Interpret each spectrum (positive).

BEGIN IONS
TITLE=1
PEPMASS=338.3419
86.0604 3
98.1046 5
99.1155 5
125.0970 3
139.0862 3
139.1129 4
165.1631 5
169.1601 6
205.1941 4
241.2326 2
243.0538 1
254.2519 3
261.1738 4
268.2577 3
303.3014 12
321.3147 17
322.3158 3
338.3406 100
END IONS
Composition C22H44NO+; not identified further. A better scan would help confirm this. RT = 548 s

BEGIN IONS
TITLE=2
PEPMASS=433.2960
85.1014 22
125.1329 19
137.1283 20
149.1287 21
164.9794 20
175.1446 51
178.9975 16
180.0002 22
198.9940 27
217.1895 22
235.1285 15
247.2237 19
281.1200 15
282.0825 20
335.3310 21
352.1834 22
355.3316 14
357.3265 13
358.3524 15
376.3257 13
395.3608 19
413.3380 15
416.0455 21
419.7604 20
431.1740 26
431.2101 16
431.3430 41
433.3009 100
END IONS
Low-mass fragments fit 125.1329 C9H17+, 85.1014 C6H13+. No formula scored well. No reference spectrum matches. RT = 548 s

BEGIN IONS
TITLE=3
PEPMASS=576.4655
85.1020 4 C6H13+
118.9553 4
123.0122 16
125.0124 4
139.0757 4 C8H11O2+
242.2217 3
245.1879 4
265.2576 5
287.1147 3
291.1517 3
291.2003 14 C15H31O3S+
312.1734 3
345.2049 11
346.2109 3
363.2176 3
476.3105 3
504.2382 3
531.3452 4
531.4067 100 C30H59O5S+ loss of C2H7N
532.4127 30
532.4911 3
533.4006 13
533.4503 5
535.4068 3
548.9135 3
557.1842 2
559.5227 3
574.5225 5
END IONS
Best ion formula, uncertain: C32H66NO5S+. A better scan would help confirm this. RT = 551 s

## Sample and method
Sample origin: Homo sapiens
MS platform: maXis
Material: saliva
Dentition stage: Mixed
Method: C18 reverse phase, ESI positive, maXis
Clinical group: severe dental caries
Extract: methanol-water (4:1)
Dataset: Children Saliva
